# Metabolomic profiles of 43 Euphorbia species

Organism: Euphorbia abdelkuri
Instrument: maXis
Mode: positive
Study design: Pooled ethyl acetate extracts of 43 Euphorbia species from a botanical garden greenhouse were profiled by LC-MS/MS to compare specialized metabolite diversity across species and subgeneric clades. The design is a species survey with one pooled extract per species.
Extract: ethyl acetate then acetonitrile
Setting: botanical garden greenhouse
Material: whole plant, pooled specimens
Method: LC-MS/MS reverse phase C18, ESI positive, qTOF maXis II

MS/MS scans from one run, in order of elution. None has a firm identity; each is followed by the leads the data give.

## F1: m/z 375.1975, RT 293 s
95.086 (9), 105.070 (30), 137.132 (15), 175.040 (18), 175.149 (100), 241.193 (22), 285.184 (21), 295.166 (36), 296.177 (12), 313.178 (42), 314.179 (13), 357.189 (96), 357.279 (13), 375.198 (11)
Fragments with one fitting formula: 137.132 C10H17+, 105.070 C8H9+.

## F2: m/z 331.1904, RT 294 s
95.087 (9), 105.070 (32, C8H9+), 119.085 (17, C9H11+), 133.104 (7), 147.047 (9), 161.132 (13, C12H17+ (C8H10O4 lost)), 173.133 (8), 175.039 (34, C10H7O3+ (C10H20O lost)), 175.148 (100), 176.156 (7), 177.162 (7, C13H21+ (C7H6O4 lost)), 285.182 (6, C19H25O2+ (CH2O2 lost)), 295.167 (15, C20H23O2+ (2 H2O lost)), 313.179 (21, C20H25O3+ (H2O lost))
C20H27O4+; most likely C20H26O4 as [M+H]+. No structure assigned. Estimated probability 0.75.

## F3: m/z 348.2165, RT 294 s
95.086 (5, C7H11+), 105.069 (23, C8H9+), 119.085 (9, C9H11+), 133.100 (6, C10H13+), 147.044 (5, C9H7O2+), 161.131 (6, C12H17+ (C8H13NO4 lost)), 173.133 (6), 175.039 (21, C10H7O3+ (C10H23NO lost)), 175.148 (100, C13H19+ (C7H11NO4 lost)), 176.153 (8), 189.052 (5), 267.174 (7, C19H23O+ (CH7NO3 lost)), 295.165 (20), 313.178 (32, C20H25O3+ (H2O + NH3 lost))
C20H30NO4+; most likely C20H26O4 as [M+NH4]+. No structure assigned. Estimated probability 0.84.

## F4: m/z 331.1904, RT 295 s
95.086 (10, C7H11+), 105.070 (34, C8H9+), 107.086 (7, C8H11+), 119.085 (16, C9H11+), 133.101 (8, C10H13+ (C10H14O4 lost)), 147.042 (11, C9H7O2+ (C11H20O2 lost)), 161.131 (15, C12H17+ (C8H10O4 lost)), 173.134 (7), 175.038 (39, C10H7O3+ (C10H20O lost)), 175.147 (100, C13H19+ (C7H8O4 lost)), 267.171 (9, C19H23O+ (CH2O2 + H2O lost)), 285.186 (8), 295.167 (20, C20H23O2+ (2 H2O lost)), 313.178 (17, C20H25O3+ (H2O lost))
C20H27O4+; most likely C20H26O4 as [M+H]+. No structure assigned. Estimated probability 0.75.

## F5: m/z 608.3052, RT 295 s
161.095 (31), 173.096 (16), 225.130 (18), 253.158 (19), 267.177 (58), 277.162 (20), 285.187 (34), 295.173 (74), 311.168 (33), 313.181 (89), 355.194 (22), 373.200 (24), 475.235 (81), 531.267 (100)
Best ion formula, uncertain: C31H46NO11+.

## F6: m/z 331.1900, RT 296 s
105.070 (34, C8H9+), 119.085 (18, C9H11+), 133.103 (14), 137.131 (8, C10H17+ (C10H10O4 lost)), 147.044 (15), 147.116 (10, C11H15+ (C9H12O4 lost)), 161.132 (11, C12H17+ (C8H10O4 lost)), 175.038 (51, C10H7O3+ (C10H20O lost)), 175.148 (100, C13H19+ (C7H8O4 lost)), 189.054 (9, C11H9O3+ (C9H18O lost)), 267.172 (8, C19H23O+ (CH2O2 + H2O lost)), 285.184 (16), 295.166 (19, C20H23O2+ (2 H2O lost)), 313.178 (16, C20H25O3+ (H2O lost))
C20H27O4+; most likely C20H26O4 as [M+H]+. No structure assigned. Estimated probability 0.74.

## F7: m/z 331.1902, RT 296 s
95.086 (10), 105.069 (32, C8H9+), 119.086 (14, C9H11+), 133.100 (11, C10H13+ (C10H14O4 lost)), 137.134 (18), 147.043 (25, C9H7O2+ (C11H20O2 lost)), 161.131 (13, C12H17+ (C8H10O4 lost)), 175.039 (72, C10H7O3+ (C10H20O lost)), 175.148 (100, C13H19+ (C7H8O4 lost)), 241.197 (19), 267.173 (12, C19H23O+ (CH2O2 + H2O lost)), 285.183 (31, C19H25O2+ (CH2O2 lost)), 295.167 (11, C20H23O2+ (2 H2O lost)), 313.178 (17, C20H25O3+ (H2O lost))
C20H27O4+; most likely C20H26O4 as [M+H]+. No structure assigned. Estimated probability 0.73.

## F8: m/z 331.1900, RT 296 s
105.070 (35, C8H9+), 119.085 (16, C9H11+), 137.133 (23), 147.044 (36, C9H7O2+ (C11H20O2 lost)), 161.132 (15, C12H17+ (C8H10O4 lost)), 173.134 (14), 175.038 (100, C10H7O3+ (C10H20O lost)), 175.148 (91), 189.056 (14), 241.195 (25), 267.174 (15), 285.182 (40, C19H25O2+ (CH2O2 lost)), 295.167 (15, C20H23O2+ (2 H2O lost)), 313.178 (23, C20H25O3+ (H2O lost))
C20H27O4+; most likely C20H26O4 as [M+H]+. No structure assigned. Estimated probability 0.85.

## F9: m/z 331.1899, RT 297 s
95.085 (14, C7H11+), 105.069 (22, C8H9+), 119.086 (11), 133.102 (10), 137.132 (29, C10H17+ (C10H10O4 lost)), 147.044 (30, C9H7O2+ (C11H20O2 lost)), 147.117 (10, C11H15+ (C9H12O4 lost)), 175.038 (100, C10H7O3+ (C10H20O lost)), 175.148 (59), 189.057 (13), 241.193 (35, C18H25+ (C2H2O4 lost)), 285.184 (47, C19H25O2+ (CH2O2 lost)), 295.167 (13, C20H23O2+ (2 H2O lost)), 313.180 (15)
C20H27O4+; most likely C20H26O4 as [M+H]+. No structure assigned. Estimated probability 0.86.

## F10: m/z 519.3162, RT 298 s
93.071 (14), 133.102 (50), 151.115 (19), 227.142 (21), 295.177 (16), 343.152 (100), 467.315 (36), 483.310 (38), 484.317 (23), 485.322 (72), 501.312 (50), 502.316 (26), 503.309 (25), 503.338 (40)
Unassigned.

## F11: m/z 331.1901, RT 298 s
95.084 (8), 105.071 (8), 137.132 (28, C10H17+ (C10H10O4 lost)), 147.044 (34, C9H7O2+ (C11H20O2 lost)), 157.101 (9, C12H13+ (C8H14O4 lost)), 175.038 (100, C10H7O3+ (C10H20O lost)), 175.074 (10, C11H11O2+ (C9H16O2 lost)), 175.148 (20), 189.054 (10, C11H9O3+ (C9H18O lost)), 229.120 (8), 241.192 (26), 267.171 (8, C19H23O+ (CH2O2 + H2O lost)), 285.183 (52, C19H25O2+ (CH2O2 lost)), 313.180 (9)
C20H27O4+; most likely C20H26O4 as [M+H]+. No structure assigned. Estimated probability 0.87.

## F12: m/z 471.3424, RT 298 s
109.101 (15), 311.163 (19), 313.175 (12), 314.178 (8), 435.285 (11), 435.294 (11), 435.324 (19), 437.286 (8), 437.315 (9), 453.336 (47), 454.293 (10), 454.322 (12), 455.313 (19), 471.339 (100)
Fragments with one fitting formula: 109.101 C8H13+.

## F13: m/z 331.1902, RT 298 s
95.085 (8, C7H11+), 97.099 (10), 137.133 (22), 147.044 (33, C9H7O2+ (C11H20O2 lost)), 161.059 (9, C10H9O2+ (C10H18O2 lost)), 175.039 (100, C10H7O3+ (C10H20O lost)), 175.148 (10, C13H19+ (C7H8O4 lost)), 189.056 (10), 203.105 (7, C13H15O2+ (C7H12O2 lost)), 239.176 (9), 241.193 (33, C18H25+ (C2H2O4 lost)), 267.173 (9, C19H23O+ (CH2O2 + H2O lost)), 285.184 (48, C19H25O2+ (CH2O2 lost)), 313.181 (10)
C20H27O4+; most likely C20H26O4 as [M+H]+. No structure assigned. Estimated probability 0.87.

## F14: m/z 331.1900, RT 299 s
95.086 (9, C7H11+), 105.070 (7), 123.117 (6, C9H15+), 137.132 (22, C10H17+ (C10H10O4 lost)), 147.044 (28, C9H7O2+ (C11H20O2 lost)), 157.103 (7), 175.039 (100), 175.147 (7, C13H19+ (C7H8O4 lost)), 185.131 (6, C14H17+ (C6H10O4 lost)), 189.091 (9), 239.178 (7, C18H23+ (C2H4O4 lost)), 241.194 (27, C18H25+ (C2H2O4 lost)), 285.183 (46, C19H25O2+ (CH2O2 lost)), 313.181 (7)
C20H27O4+; most likely C20H26O4 as [M+H]+. No structure assigned. Estimated probability 0.87.

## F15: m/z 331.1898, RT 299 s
95.085 (12, C7H11+), 137.133 (20), 147.044 (30), 161.058 (9, C10H9O2+ (C10H18O2 lost)), 175.038 (100, C10H7O3+ (C10H20O lost)), 175.075 (7, C11H11O2+ (C9H16O2 lost)), 175.150 (9), 189.053 (9, C11H9O3+ (C9H18O lost)), 189.090 (7, C12H13O2+ (C8H14O2 lost)), 203.107 (7), 215.106 (7, C14H15O2+ (C6H12O2 lost)), 241.193 (25, C18H25+ (C2H2O4 lost)), 267.174 (8), 285.182 (43)
C20H27O4+; most likely C20H26O4 as [M+H]+. No structure assigned. This scan alone may not settle the call. Estimated probability 0.79.

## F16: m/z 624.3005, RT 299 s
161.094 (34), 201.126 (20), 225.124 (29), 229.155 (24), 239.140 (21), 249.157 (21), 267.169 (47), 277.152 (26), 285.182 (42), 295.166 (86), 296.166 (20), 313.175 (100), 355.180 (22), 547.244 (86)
Unknown.

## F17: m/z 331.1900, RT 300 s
97.099 (10), 137.132 (23, C10H17+ (C10H10O4 lost)), 143.085 (8, C11H11+ (C9H16O4 lost)), 145.103 (8), 147.043 (22, C9H7O2+ (C11H20O2 lost)), 161.061 (8), 175.038 (100, C10H7O3+ (C10H20O lost)), 189.053 (9, C11H9O3+ (C9H18O lost)), 229.120 (10, C15H17O2+ (C5H10O2 lost)), 239.179 (8, C18H23+ (C2H4O4 lost)), 241.194 (25, C18H25+ (C2H2O4 lost)), 285.183 (58, C19H25O2+ (CH2O2 lost)), 295.171 (8), 313.178 (11, C20H25O3+ (H2O lost))
C20H27O4+; most likely C20H26O4 as [M+H]+. No structure assigned. Estimated probability 0.87.

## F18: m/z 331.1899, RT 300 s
105.068 (8), 137.135 (15), 147.045 (28), 149.130 (8), 161.058 (6, C10H9O2+ (C10H18O2 lost)), 175.038 (100, C10H7O3+ (C10H20O lost)), 185.135 (7), 189.055 (10), 203.105 (6, C13H15O2+ (C7H12O2 lost)), 229.123 (6), 239.177 (7, C18H23+ (C2H4O4 lost)), 241.194 (24, C18H25+ (C2H2O4 lost)), 267.170 (7), 285.183 (39, C19H25O2+ (CH2O2 lost))
C20H27O4+; most likely C20H26O4 as [M+H]+. No structure assigned. Estimated probability 0.86.

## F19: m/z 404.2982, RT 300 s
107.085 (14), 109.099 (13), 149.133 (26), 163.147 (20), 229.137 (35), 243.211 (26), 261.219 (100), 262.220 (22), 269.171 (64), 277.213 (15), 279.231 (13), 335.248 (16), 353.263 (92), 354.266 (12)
Fragments with one fitting formula: 163.147 C12H19+, 107.085 C8H11+.

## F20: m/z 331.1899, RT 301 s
95.086 (8), 137.131 (21, C10H17+ (C10H10O4 lost)), 143.087 (9), 147.043 (33, C9H7O2+ (C11H20O2 lost)), 157.100 (9, C12H13+ (C8H14O4 lost)), 175.040 (100), 175.148 (8), 185.132 (9, C14H17+ (C6H10O4 lost)), 189.053 (11, C11H9O3+ (C9H18O lost)), 201.090 (8, C13H13O2+ (C7H14O2 lost)), 241.193 (22, C18H25+ (C2H2O4 lost)), 267.174 (11, C19H23O+ (CH2O2 + H2O lost)), 285.183 (52, C19H25O2+ (CH2O2 lost)), 313.179 (16, C20H25O3+ (H2O lost))
C20H27O4+; most likely C20H26O4 as [M+H]+. No structure assigned. Estimated probability 0.86.

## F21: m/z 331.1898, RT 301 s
95.089 (10), 117.069 (7, C9H9+), 119.088 (7), 133.100 (7, C10H13+ (C10H14O4 lost)), 137.131 (15, C10H17+ (C10H10O4 lost)), 147.041 (18), 157.100 (12, C12H13+ (C8H14O4 lost)), 161.096 (7, C11H13O+ (C9H14O3 lost)), 171.117 (7, C13H15+ (C7H12O4 lost)), 175.038 (100, C10H7O3+ (C10H20O lost)), 203.107 (8), 241.195 (26), 285.180 (32), 313.176 (17, C20H25O3+ (H2O lost))
C20H27O4+; most likely C20H26O4 as [M+H]+. No structure assigned. Estimated probability 0.84.

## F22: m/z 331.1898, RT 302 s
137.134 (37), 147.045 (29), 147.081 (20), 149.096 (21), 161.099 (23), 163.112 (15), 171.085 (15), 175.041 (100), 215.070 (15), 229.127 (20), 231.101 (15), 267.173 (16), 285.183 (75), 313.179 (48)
Ion formula C20H27O4+; adduct and structure open. This scan alone may not settle the call.

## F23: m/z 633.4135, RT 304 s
123.115 (9), 161.057 (3), 163.074 (1), 189.088 (1), 203.105 (2), 215.103 (1), 229.120 (2), 253.192 (4), 271.201 (1), 299.197 (13), 300.201 (2), 317.208 (100, C20H29O3+), 318.210 (12)
Best ion formula, uncertain: C40H57O6+. Estimated probability 0.57.

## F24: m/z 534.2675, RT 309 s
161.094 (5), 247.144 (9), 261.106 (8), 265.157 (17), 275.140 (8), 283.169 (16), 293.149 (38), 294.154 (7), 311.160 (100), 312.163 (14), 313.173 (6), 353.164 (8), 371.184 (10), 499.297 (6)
C28H40NO9+; most likely C28H36O9 as [M+NH4]+. No structure assigned.

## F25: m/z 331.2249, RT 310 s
83.088 (5), 123.121 (7), 133.064 (32, C9H9O+ (C12H22O2 lost)), 147.076 (8), 151.073 (8, C9H11O2+ (C12H20O lost)), 151.164 (6), 161.059 (100, C10H9O2+ (C11H22O lost)), 162.061 (5), 173.090 (8), 175.075 (11, C11H11O2+ (C10H20O lost)), 193.085 (26, C11H13O3+ (C10H18 lost)), 271.195 (6), 280.142 (5), 299.199 (7, C20H27O2+ (CH4O lost))
C21H31O3+; most likely C21H30O3 as [M+H]+. No structure assigned. Estimated probability 0.85.

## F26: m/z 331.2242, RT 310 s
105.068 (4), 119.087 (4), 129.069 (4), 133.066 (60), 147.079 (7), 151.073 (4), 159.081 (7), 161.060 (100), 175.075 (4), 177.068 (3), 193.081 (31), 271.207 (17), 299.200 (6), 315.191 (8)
C21H31O3+; most likely C21H30O3 as [M+H]+. No structure assigned.

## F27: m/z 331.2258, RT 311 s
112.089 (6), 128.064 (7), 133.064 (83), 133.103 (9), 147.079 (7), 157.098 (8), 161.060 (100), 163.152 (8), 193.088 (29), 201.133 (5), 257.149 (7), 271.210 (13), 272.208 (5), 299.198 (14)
Best ion formula, uncertain: C21H31O3+. This scan alone may not settle the call.

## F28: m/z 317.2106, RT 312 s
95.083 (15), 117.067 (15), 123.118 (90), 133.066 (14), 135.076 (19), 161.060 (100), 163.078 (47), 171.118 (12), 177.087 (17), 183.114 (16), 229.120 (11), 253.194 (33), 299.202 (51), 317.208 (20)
Probably not a sample metabolite as such: calcium adduct ion, CaC17H34ONa+. Estimated probability 0.57.

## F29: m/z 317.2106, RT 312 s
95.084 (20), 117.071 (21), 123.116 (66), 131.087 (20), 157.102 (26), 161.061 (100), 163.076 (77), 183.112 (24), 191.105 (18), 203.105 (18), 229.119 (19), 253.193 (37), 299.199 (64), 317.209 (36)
Probably not a sample metabolite as such: calcium adduct ion, CaC17H34ONa+. Estimated probability 0.57.
